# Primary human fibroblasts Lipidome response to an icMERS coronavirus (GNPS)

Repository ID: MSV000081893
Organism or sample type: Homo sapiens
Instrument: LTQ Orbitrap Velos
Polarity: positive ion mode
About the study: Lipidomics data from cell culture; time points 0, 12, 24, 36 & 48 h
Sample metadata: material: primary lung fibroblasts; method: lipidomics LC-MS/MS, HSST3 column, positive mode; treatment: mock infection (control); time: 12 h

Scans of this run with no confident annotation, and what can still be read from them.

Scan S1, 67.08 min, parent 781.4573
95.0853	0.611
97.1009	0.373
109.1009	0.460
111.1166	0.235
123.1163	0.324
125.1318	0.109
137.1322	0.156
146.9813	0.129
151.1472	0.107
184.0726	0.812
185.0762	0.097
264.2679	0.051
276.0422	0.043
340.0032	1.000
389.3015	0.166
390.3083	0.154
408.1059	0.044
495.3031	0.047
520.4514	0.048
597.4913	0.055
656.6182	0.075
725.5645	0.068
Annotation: Small ions: 137.1322 C10H17+, 125.1318 C9H17+, 123.1163 C9H15+, 111.1166 C8H15+, 109.1009 C8H13+, 97.1009 C7H13+, 95.0853 C7H11+.

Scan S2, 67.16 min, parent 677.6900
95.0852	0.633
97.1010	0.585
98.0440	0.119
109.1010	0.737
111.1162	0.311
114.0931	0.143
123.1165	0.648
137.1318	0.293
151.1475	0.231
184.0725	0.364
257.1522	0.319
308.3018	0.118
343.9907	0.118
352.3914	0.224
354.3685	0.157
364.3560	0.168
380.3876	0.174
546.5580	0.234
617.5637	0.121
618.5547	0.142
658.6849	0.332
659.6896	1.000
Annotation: Small ions: 151.1475 C11H19+, 137.1318 C10H17+, 123.1165 C9H15+, 111.1162 C8H15+, 109.1010 C8H13+, 97.1010 C7H13+, 95.0852 C7H11+.

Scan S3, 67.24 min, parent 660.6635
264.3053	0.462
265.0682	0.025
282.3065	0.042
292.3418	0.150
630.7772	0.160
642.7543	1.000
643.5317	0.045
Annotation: Composition C44H86NO2+; not identified further. A better scan would help confirm this. Some main peaks are unassigned, so the spectrum may be mixed.

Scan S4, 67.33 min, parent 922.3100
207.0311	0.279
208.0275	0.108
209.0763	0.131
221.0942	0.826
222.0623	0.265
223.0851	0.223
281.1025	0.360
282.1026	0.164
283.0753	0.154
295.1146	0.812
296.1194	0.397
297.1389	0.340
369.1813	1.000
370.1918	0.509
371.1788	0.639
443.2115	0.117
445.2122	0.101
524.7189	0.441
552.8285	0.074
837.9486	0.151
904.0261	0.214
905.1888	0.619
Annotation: Likely siloxane background ion. A better scan would help confirm this.

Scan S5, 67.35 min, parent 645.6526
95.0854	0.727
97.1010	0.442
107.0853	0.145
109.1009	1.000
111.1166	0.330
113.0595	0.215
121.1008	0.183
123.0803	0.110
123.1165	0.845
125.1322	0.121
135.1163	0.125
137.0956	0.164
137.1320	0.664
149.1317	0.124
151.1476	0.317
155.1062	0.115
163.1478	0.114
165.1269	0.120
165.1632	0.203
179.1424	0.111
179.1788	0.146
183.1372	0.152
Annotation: Tentative composition C44H85O2+.
Peak formulas, by exact mass: m/z 95.0854 C7H11+; m/z 97.1010 C7H13+; m/z 107.0853 C8H11+; m/z 109.1009 C8H13+; m/z 111.1166 C8H15+; m/z 113.0595 C6H9O2+; m/z 121.1008 C9H13+; m/z 123.0803 C8H11O+; m/z 123.1165 C9H15+; m/z 125.1322 C9H17+; m/z 135.1163 C10H15+; m/z 137.0956 C9H13O+; m/z 137.1320 C10H17+; m/z 149.1317 C11H17+; m/z 151.1476 C11H19+; m/z 155.1062 C9H15O2+; m/z 163.1478 C12H19+; m/z 165.1269 C11H17O+; m/z 165.1632 C12H21+; m/z 179.1424 C12H19O+; m/z 179.1788 C13H23+; m/z 183.1372 C11H19O2+

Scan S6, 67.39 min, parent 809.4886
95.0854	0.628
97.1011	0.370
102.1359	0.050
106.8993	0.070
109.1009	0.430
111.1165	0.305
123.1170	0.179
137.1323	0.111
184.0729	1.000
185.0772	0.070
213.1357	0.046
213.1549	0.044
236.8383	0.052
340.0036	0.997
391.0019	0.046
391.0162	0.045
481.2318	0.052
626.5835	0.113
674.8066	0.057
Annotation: Small ions: 137.1323 C10H17+, 123.1170 C9H15+, 111.1165 C8H15+, 109.1009 C8H13+, 97.1011 C7H13+, 95.0854 C7H11+.

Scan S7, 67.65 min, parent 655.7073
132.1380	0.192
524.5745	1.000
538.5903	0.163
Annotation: Likely inorganic or metal-containing ion.

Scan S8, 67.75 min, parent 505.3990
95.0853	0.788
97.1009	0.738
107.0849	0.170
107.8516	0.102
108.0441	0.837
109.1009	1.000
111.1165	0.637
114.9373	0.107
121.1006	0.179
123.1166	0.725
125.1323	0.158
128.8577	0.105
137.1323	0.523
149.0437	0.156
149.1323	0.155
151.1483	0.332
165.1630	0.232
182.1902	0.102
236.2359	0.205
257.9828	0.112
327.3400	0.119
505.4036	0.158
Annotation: Tentative formulas, best first: C30H53N2O4+ (85% of fragment height). Top candidate: [M+H]+ of C30H52N2O4. Assuming C30H53N2O4+: assigned ions: 236.2359 C16H30N+, 182.1902 C12H24N+, 165.1630 C12H21+, 151.1483 C11H19+, 149.1323 C11H17+, 137.1323 C10H17+, 125.1323 C9H17+, 123.1166 C9H15+, 121.1006 C9H13+, 111.1165 C8H15+, 109.1009 C8H13+, 108.0441 C6H6NO+, 107.0849 C8H11+, 97.1009 C7H13+, 95.0853 C7H11+.

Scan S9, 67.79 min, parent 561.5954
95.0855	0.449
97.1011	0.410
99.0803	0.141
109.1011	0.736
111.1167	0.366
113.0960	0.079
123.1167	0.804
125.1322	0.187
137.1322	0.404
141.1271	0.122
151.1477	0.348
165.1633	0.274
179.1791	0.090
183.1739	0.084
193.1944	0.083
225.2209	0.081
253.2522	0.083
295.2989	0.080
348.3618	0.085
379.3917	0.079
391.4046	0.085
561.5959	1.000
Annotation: Tentative composition C39H77O+.
Candidates for C39H76O [M+H]+, with the chance of each: nonatriacont-30-en-2-one, CCCCCCCCC=CCCCCCCCCCCCCCCCCCCCCCCCCCCCC(C)=O 0.35; none of these 0.65
Peak formulas, by exact mass: m/z 95.0855 C7H11+; m/z 97.1011 C7H13+; m/z 99.0803 C6H11O+; m/z 109.1011 C8H13+; m/z 111.1167 C8H15+; m/z 113.0960 C7H13O+; m/z 123.1167 C9H15+; m/z 125.1322 C9H17+; m/z 137.1322 C10H17+; m/z 141.1271 C9H17O+; m/z 151.1477 C11H19+; m/z 165.1633 C12H21+; m/z 179.1791 C13H23+; m/z 183.1739 C12H23O+; m/z 193.1944 C14H25+; m/z 225.2209 C15H29O+; m/z 253.2522 C17H33O+; m/z 295.2989 C20H39O+; m/z 379.3917 C26H51O+ (loss of C13H26); m/z 561.5959 C39H77O+ precursor

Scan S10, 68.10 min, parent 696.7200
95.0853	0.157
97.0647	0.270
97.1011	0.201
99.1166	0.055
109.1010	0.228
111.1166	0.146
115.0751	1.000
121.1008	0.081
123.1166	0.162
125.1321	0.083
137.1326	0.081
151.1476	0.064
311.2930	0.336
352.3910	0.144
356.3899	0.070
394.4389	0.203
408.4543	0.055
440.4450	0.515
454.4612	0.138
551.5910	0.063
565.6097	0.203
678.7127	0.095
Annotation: Tentative formulas, best first: C45H94NO3+ (97% of fragment height). Top candidate: [M+H]+ of C45H93NO3. Assuming C45H94NO3+: assigned ions: 678.7127 C45H92NO2+, 454.4612 C29H60NO2+, 440.4450 C28H58NO2+, 408.4543 C28H58N+, 394.4389 C27H56N+, 356.3899 C23H50NO+, 352.3910 C24H50N+, 311.2930 C20H39O2+, 151.1476 C11H19+, 137.1326 C10H17+, 125.1321 C9H17+, 123.1166 C9H15+, 121.1008 C9H13+, 115.0751 C6H11O2+, 111.1166 C8H15+, 109.1010 C8H13+, 99.1166 C7H15+, 97.1011 C7H13+, 97.0647 C6H9O+, 95.0853 C7H11+.

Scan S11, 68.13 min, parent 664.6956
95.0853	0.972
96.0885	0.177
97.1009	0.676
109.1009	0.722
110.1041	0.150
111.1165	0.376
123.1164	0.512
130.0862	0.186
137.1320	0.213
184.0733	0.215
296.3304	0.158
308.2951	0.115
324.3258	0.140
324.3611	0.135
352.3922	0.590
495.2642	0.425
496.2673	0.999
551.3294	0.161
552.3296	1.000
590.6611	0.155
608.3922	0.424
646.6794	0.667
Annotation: Composition C44H90NO2+; not identified further.
Peak formulas, by exact mass: m/z 95.0853 C7H11+; m/z 97.1009 C7H13+; m/z 109.1009 C8H13+; m/z 111.1165 C8H15+; m/z 123.1164 C9H15+; m/z 130.0862 C6H12NO2+; m/z 137.1320 C10H17+; m/z 296.3304 C20H42N+; m/z 308.2951 C20H38NO+; m/z 324.3258 C21H42NO+; m/z 324.3611 C22H46N+; m/z 352.3922 C24H50N+; m/z 590.6611 C41H84N+ (loss of C3H6O2); m/z 646.6794 C44H88NO+ (loss of H2O)

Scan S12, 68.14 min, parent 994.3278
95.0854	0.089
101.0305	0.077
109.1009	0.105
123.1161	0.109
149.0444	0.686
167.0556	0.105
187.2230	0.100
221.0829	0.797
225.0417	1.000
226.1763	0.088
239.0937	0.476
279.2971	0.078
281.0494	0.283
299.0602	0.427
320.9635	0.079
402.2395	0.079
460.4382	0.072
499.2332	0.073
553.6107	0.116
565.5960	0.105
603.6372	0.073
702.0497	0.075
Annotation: Small ions: 109.1009 C8H13+, 95.0854 C7H11+.

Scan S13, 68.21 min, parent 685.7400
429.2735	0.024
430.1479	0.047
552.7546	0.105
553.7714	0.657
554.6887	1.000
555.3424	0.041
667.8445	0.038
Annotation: Likely inorganic or metal-containing ion. A better scan would help confirm this.

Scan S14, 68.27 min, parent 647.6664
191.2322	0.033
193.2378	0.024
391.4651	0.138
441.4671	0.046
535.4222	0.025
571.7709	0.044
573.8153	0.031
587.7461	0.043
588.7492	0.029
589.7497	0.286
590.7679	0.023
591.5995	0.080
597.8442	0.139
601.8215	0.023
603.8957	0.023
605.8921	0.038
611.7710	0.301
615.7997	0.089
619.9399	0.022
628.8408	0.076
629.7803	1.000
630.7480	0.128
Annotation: Tentative composition C44H87O2+. A better scan would help confirm this.

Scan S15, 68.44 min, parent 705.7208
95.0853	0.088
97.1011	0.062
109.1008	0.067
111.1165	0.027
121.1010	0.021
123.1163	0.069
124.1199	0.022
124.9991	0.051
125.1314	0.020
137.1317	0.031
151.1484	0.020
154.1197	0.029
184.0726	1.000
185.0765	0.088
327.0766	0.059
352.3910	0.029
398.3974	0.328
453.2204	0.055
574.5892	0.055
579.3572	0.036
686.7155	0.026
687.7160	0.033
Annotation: Small ions: 123.1163 C9H15+, 109.1008 C8H13+, 97.1011 C7H13+, 95.0853 C7H11+.

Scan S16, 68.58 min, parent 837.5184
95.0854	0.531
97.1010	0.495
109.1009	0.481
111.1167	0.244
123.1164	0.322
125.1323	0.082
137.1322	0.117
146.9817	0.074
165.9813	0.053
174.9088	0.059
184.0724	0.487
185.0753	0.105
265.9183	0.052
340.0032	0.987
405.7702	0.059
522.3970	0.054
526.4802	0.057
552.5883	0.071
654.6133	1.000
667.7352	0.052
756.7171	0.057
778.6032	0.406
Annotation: Small ions: 137.1322 C10H17+, 125.1323 C9H17+, 123.1164 C9H15+, 111.1167 C8H15+, 109.1009 C8H13+, 97.1010 C7H13+, 95.0854 C7H11+.

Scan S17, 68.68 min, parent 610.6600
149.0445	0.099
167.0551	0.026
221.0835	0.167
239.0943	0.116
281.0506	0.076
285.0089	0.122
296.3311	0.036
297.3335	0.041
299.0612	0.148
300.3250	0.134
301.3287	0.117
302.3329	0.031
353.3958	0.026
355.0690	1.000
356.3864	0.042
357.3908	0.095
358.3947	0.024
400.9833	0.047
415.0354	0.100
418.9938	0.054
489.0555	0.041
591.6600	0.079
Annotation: Likely siloxane background ion.

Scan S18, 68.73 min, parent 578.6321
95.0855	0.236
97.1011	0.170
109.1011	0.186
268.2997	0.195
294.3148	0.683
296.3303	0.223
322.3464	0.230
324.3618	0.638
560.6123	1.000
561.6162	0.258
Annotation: Small ions: 109.1011 C8H13+, 97.1011 C7H13+, 95.0855 C7H11+.

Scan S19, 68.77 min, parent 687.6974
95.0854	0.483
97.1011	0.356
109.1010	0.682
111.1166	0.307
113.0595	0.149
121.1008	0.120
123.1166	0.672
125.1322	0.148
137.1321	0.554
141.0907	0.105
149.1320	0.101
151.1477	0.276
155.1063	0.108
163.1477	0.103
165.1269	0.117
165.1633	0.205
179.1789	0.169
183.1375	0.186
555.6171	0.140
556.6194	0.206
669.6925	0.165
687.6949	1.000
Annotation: Tentative formulas, best first: C47H91O2+ (91% of fragment height). Assuming C47H91O2+: assigned ions: 669.6925 C47H89O+, 183.1375 C11H19O2+, 179.1789 C13H23+, 165.1633 C12H21+, 165.1269 C11H17O+, 163.1477 C12H19+, 155.1063 C9H15O2+, 151.1477 C11H19+, 149.1320 C11H17+, 141.0907 C8H13O2+, 137.1321 C10H17+, 125.1322 C9H17+, 123.1166 C9H15+, 121.1008 C9H13+, 113.0595 C6H9O2+, 111.1166 C8H15+, 109.1010 C8H13+, 97.1011 C7H13+, 95.0854 C7H11+.

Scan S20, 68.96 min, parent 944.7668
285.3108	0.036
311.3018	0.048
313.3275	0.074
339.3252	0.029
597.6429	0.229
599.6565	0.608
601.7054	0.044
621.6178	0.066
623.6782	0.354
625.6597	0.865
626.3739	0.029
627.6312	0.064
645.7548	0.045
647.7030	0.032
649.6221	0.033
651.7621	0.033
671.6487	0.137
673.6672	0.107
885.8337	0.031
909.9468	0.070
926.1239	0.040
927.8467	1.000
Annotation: Tentative composition C61H102NO6+.

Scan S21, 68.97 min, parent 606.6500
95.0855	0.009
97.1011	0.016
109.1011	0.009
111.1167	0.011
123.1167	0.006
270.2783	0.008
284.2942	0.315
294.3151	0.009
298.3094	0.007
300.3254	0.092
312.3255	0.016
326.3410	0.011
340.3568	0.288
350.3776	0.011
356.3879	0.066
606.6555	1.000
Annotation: Tentative composition C41H84NO+.
Candidates for C41H83NO [M+H]+, with the chance of each: CCCCCCCCCCCCCCCCCCCCCC(=O)NCCCCCCCCCCCCCCCCCCC (in silico) 0.07; CCCCCCCCCCCCCCCCCCCCCCCNC(=O)CCCCCCCCCCCCCCCCC (in silico) 0.05; none of these 0.88
Peak formulas, by exact mass: m/z 97.1011 C7H13+; m/z 284.2942 C18H38NO+; m/z 300.3254 C19H42NO+; m/z 312.3255 C20H42NO+; m/z 340.3568 C22H46NO+; m/z 356.3879 C23H50NO+; m/z 606.6555 C41H84NO+ precursor

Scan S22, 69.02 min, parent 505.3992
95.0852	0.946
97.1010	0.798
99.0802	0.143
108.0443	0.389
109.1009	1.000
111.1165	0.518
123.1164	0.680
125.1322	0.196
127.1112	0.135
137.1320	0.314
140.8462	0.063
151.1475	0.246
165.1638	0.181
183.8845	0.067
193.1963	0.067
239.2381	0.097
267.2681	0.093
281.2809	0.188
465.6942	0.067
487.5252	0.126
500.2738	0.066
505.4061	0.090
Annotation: Tentative formulas, best first: C30H53N2O4+ (86% of fragment height); C35H53O2+ (80% of fragment height). Top candidate: [M+H]+ of C30H52N2O4. Assuming C30H53N2O4+: peaks explained: 281.2809 C19H37O+, 267.2681 C18H35O+, 239.2381 C16H31O+, 165.1638 C12H21+, 151.1475 C11H19+, 137.1320 C10H17+, 127.1112 C8H15O+, 125.1322 C9H17+, 123.1164 C9H15+, 111.1165 C8H15+, 109.1009 C8H13+, 108.0443 C6H6NO+, 99.0802 C6H11O+, 97.1010 C7H13+, 95.0852 C7H11+.
